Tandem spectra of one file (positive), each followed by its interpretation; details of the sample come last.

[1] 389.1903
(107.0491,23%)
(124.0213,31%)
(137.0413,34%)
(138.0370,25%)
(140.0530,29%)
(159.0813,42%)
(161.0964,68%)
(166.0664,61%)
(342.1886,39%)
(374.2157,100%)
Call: Unassigned. Retention 3.7 min.

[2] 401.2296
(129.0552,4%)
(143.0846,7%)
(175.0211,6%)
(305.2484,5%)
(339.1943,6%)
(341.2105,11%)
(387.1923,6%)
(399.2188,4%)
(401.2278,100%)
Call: Ion formula probably C22H34NaO5+. Retention 3.7 min.
Structure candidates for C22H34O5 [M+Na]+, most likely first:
- vitexilactone, CC(=O)OC1CC(C)C(O)(CCC2=CC(=O)OC2)C2(C)CCCC(C)(C)C12 (23%)
- CC(=O)OC1CC(C)C(O)(CCC2C=COC2=O)C2(C)CCCC(C)(C)C12 (9%)
- Previtexilactone, CC(=O)OC1CC(C)C2(CCC3(COC(=O)C3)O2)C2(C)CCCC(C)(C)C12 (4%)
- other (64%)
Annotated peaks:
- 401.2278 C22H34NaO5+ (precursor)
- 305.2484 C20H33O2+ (loss of C2HNaO3)
- 143.0846 C11H11+
- 129.0552 C6H9O3+

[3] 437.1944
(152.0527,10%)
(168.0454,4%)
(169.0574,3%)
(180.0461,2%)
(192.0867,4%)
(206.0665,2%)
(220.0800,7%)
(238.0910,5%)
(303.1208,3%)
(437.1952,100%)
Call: Ion formula probably C24H30NaO6+. This scan alone may not settle the call. Retention 3.8 min.

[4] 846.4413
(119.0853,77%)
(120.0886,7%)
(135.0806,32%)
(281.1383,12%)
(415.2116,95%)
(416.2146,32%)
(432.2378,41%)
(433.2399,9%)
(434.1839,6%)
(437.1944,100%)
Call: Ion formula probably C48H64NO12+. This ion alone may not settle the call. Retention 3.9 min.
Annotated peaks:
- 437.1944 C26H29O6+
- 432.2378 C24H34NO6+
- 415.2116 C24H31O6+
- 281.1383 C15H21O5+
- 135.0806 C9H11O+
- 119.0853 C9H11+

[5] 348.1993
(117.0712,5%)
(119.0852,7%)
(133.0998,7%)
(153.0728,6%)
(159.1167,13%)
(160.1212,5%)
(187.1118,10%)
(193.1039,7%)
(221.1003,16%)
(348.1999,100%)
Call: Ion formula probably C20H30NO2S+. Retention 4.0 min.
Annotated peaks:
- 348.1999 C20H30NO2S+ (precursor)
- 221.1003 C13H17OS+ (loss of C7H13NO)
- 193.1039 C12H17S+ (loss of C8H13NO2)
- 187.1118 C13H15O+ (loss of C7H15NOS)
- 159.1167 C12H15+ (loss of C8H15NO2S)
- 153.0728 C9H13S+ (loss of C11H17NO2)
- 119.0852 C9H11+

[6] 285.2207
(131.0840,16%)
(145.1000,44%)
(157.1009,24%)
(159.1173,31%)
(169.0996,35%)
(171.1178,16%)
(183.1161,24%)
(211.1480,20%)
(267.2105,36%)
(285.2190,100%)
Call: The ion is C20H29O+. Retention 4.0 min.

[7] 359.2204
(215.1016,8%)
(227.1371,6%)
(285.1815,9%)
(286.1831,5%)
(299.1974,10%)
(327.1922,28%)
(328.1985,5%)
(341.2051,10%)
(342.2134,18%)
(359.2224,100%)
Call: Ion formula probably C22H31O4+. This scan alone may not settle the call. Retention 4.1 min.

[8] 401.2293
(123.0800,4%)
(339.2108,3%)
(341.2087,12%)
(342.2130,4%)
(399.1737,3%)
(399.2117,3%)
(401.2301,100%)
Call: C22H34NaO5+; most likely C22H34O5 as [M+Na]+. No structure assigned. Retention 4.4 min.
Structure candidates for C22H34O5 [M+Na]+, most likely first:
- vitexilactone, CC(=O)OC1CC(C)C(O)(CCC2=CC(=O)OC2)C2(C)CCCC(C)(C)C12 (44%)
- CC(=O)OC1CC(C)C(O)(CCC2C=COC2=O)C2(C)CCCC(C)(C)C12 (6%)
- CC(=O)OC1CC(C)C(O)(CCC2=CCOC2=O)C2(C)CCCC(C)(C)C12 (6%)
- other (44%)
Annotated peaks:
- 401.2301 C22H34NaO5+ (precursor)
- 341.2087 C20H30NaO3+ (loss of C2H4O2)
- 123.0800 C8H11O+

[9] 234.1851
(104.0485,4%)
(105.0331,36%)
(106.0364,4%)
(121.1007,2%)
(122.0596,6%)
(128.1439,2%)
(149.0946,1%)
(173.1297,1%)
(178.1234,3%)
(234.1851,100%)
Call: Tentatively N,N-dibutylbenzamide, CCCCN(CCCC)C(=O)c1ccccc1 (C15H23NO, [M+H]+). Likely class: Benzene and substituted derivatives. Retention 4.5 min.
Structure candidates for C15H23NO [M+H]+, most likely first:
- N,N-dibutylbenzamide, CCCCN(CCCC)C(=O)c1ccccc1 (51%)
- other (49%)
Annotated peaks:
- 234.1851 C15H24NO+ (precursor)
- 178.1234 C11H16NO+ (loss of C4H8)
- 128.1439 C8H18N+ (loss of C7H6O)
- 122.0596 C7H8NO+ (loss of C8H16)
- 121.1007 C9H13+ (loss of C6H11NO)
- 105.0331 C7H5O+ (loss of C8H19N)
- 104.0485 C7H6N+ (loss of C8H18O)

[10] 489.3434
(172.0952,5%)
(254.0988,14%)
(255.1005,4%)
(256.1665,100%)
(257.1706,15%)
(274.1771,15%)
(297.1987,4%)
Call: C30H46N2NaO2+; most likely C15H23NO as [2M+Na]+. No structure assigned. Likely class: Benzene and substituted derivatives. This ion alone may not settle the call. Retention 4.5 min.
Annotated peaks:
- 274.1771 C15H25NNaO2+
- 256.1665 C15H23NNaO+

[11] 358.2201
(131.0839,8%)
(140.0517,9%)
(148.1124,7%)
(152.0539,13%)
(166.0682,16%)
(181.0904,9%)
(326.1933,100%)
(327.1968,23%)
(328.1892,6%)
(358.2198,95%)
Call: Candidate ion formulas, none certain: C22H32NOS+, score 0.23. Mass differences fit CH4O to 326.1933. Small ions: 148.1124 C10H14N+. Retention 4.6 min.

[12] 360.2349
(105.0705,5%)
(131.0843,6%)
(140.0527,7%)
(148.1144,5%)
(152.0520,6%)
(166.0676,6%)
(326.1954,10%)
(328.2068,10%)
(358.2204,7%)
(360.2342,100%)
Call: Ion formula probably C22H34NOS+. This scan alone may not settle the call. Retention 4.8 min.

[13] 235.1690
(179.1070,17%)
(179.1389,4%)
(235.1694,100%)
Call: Tentatively 3,5-Ditert-butyl-4-hydroxybenzaldehyde, CC(C)(C)c1cc(C=O)cc(C(C)(C)C)c1O (C15H22O2, [M+H]+). This scan alone may not settle the call. Retention 5.3 min.
Structure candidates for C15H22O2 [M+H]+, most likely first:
- 3,5-Ditert-butyl-4-hydroxybenzaldehyde, CC(C)(C)c1cc(C=O)cc(C(C)(C)C)c1O (68%)
- 3,5-Di-tert-butylsalicylaldehyde, CC(C)(C)c1cc(C=O)c(O)c(C(C)(C)C)c1 (17%)
- other (15%)
Annotated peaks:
- 235.1694 C15H23O2+ (precursor)
- 179.1070 C11H15O2+ (loss of C4H8)

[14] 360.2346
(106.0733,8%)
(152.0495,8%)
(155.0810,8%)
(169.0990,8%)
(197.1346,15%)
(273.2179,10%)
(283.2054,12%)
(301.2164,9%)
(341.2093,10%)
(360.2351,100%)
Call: Ion formula probably C22H34NOS+. This scan alone may not settle the call. Retention 5.4 min.

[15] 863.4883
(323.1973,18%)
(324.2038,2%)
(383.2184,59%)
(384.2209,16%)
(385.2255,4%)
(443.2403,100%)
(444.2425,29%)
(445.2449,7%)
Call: Ion formula probably C48H72NaO12+. Likely class: Prenol lipids. Retention 5.4 min.
Annotated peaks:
- 383.2184 C22H32NaO4+
- 323.1973 C20H28NaO2+

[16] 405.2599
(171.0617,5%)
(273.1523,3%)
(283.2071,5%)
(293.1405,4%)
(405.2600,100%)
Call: Tentatively Triton X-45(n=4), CC(C)(C)CC(C)(C)c1ccc(OCCOCCOCCOCCO)cc1 (C22H38O5, [M+Na]+). This ion alone may not settle the call. Retention 5.5 min.
Annotated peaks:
- 405.2600 C22H38NaO5+ (precursor)
- 283.2071 C20H27O+ (loss of C2H11NaO4)
- 171.0617 C6H12NaO4+

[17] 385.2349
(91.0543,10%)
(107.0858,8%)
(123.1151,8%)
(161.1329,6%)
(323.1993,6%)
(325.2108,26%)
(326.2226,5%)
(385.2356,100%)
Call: The ion is C22H34NaO4+. Retention 5.9 min.
Structure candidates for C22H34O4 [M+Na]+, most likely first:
- Rotundifuran, CC(=O)OC1CC(C)C(O)(CCc2ccoc2)C2(C)CCCC(C)(C)C12 (22%)
- other (78%)
Annotated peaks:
- 385.2356 C22H34NaO4+ (precursor)
- 161.1329 C12H17+
- 107.0858 C8H11+
- 91.0543 C7H7+

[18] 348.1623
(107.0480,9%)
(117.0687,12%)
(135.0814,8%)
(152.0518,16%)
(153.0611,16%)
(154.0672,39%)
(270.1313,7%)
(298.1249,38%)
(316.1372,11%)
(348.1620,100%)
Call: Mass differences fit CH4O to 316.1372. Small ions: 135.0814 C9H11O+. Retention 5.9 min.

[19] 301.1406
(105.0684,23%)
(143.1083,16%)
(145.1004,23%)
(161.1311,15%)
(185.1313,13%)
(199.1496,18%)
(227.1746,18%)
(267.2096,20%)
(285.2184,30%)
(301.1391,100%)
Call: Ion formula probably C16H22NaO4+. Retention 6.1 min.

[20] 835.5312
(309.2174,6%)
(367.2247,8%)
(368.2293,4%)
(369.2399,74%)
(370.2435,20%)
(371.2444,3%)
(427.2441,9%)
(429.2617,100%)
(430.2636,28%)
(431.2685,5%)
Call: Ion formula probably C48H76NaO10+. Retention 6.5 min.
Annotated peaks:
- 309.2174 C20H30NaO+

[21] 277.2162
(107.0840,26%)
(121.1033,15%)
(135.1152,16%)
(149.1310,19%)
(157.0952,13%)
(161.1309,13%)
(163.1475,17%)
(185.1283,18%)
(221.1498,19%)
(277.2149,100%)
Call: The ion is C18H29O2+. This scan alone may not settle the call. Retention 6.9 min.

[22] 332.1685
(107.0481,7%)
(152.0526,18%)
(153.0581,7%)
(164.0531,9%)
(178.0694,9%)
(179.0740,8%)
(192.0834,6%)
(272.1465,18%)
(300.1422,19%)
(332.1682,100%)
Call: Ion formula probably C19H26NO2S+. Retention 7.4 min.
Annotated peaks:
- 332.1682 C19H26NO2S+ (precursor)
- 300.1422 C18H22NOS+ (loss of CH4O)
- 272.1465 C17H22NS+ (loss of C2H4O2)
- 192.0834 C11H14NS+ (loss of C8H12O2)
- 179.0740 C13H9N+•
- 178.0694 C10H12NS+ (loss of C9H14O2)
- 164.0531 C9H10NS+ (loss of C10H16O2)
- 152.0526 C8H10NS+ (loss of C11H16O2)
- 107.0481 C7H7O+

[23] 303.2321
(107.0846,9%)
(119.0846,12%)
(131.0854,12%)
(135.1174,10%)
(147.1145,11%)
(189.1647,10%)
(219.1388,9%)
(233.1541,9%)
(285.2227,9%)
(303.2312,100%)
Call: Tentatively the lipid FA 20:5 (C20H30O2, [M+H]+). Retention 7.4 min.
Annotated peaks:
- 303.2312 C20H31O2+ (precursor)
- 285.2227 C20H29O+ (loss of H2O)
- 233.1541 C15H21O2+ (loss of C5H10)
- 219.1388 C14H19O2+ (loss of C6H12)
- 189.1647 C14H21+ (loss of C6H10O2)
- 135.1174 C10H15+ (loss of C10H16O2)
- 131.0854 C10H11+ (loss of C10H20O2)
- 119.0846 C9H11+ (loss of C11H20O2)
- 107.0846 C8H11+ (loss of C12H20O2)

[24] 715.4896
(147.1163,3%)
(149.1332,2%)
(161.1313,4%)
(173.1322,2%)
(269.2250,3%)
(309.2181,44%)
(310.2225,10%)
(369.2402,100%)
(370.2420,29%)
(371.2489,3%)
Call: Ion formula probably C44H68NaO6+. Likely class: Prenol lipids. Retention 7.5 min.
Annotated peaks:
- 309.2181 C20H30NaO+

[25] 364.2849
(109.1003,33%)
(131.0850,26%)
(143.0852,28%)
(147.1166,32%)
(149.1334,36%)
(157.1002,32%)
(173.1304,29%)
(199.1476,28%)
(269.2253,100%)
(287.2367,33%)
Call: Ion formula probably C22H38NO3+. Likely class: Prenol lipids. Retention 7.5 min.
Annotated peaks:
- 287.2367 C20H31O+ (loss of C2H7NO2)
- 269.2253 C20H29+ (loss of C2H9NO3)
- 199.1476 C15H19+ (loss of C7H19NO3)
- 157.1002 C12H13+
- 149.1334 C11H17+
- 147.1166 C11H15+
- 143.0852 C11H11+
- 131.0850 C10H11+
- 109.1003 C8H13+

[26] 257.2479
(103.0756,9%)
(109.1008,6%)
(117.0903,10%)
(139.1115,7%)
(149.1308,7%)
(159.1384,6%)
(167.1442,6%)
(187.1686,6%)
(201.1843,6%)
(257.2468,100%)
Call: Ion formula probably C16H33O2+. Retention 8.7 min.
Annotated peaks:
- 257.2468 C16H33O2+ (precursor)
- 201.1843 C12H25O2+ (loss of C4H8)
- 187.1686 C11H23O2+ (loss of C5H10)
- 159.1384 C9H19O2+ (loss of C7H14)
- 139.1115 C9H15O+ (loss of C7H18O)
- 117.0903 C6H13O2+ (loss of C10H20)
- 109.1008 C8H13+ (loss of C8H20O2)
- 103.0756 C5H11O2+ (loss of C11H22)

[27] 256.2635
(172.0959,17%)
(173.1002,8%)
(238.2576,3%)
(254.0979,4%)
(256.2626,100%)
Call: Ion formula probably C16H34NO+. Retention 9.3 min.

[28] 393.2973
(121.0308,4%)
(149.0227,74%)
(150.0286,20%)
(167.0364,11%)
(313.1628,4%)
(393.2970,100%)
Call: C22H42NaO4+; most likely C22H42O4 as [M+Na]+. No structure assigned. Retention 10.0 min.

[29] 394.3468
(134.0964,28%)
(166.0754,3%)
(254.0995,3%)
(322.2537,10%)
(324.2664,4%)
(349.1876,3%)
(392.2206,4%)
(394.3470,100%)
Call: Tentatively DODPA, CC(C)(C)CC(C)(C)c1ccc(Nc2ccc(C(C)(C)CC(C)(C)C)cc2)cc1 (C28H43N, [M+H]+). Likely class: Benzene and substituted derivatives. Retention 11.0 min.
Structure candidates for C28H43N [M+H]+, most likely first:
- DODPA, CC(C)(C)CC(C)(C)c1ccc(Nc2ccc(C(C)(C)CC(C)(C)C)cc2)cc1 (55%)
- CCCCCC(C)(C)c1ccc(Nc2ccc(C(C)(C)CCCCC)cc2)cc1 (4%)
- other (41%)
Annotated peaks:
- 394.3470 C28H44N+ (precursor)
- 324.2664 C23H34N+ (loss of C5H10)
- 322.2537 C23H32N+ (loss of C5H12)
- 134.0964 C9H12N+

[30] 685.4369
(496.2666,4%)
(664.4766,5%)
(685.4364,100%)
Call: Ion formula probably C42H63NaO4P+. This ion alone may not settle the call. Retention 11.3 min.

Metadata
Species: Cyanobacteria
MS platform: maXis
Data set: Cyanobacteria Plate 32 33 34
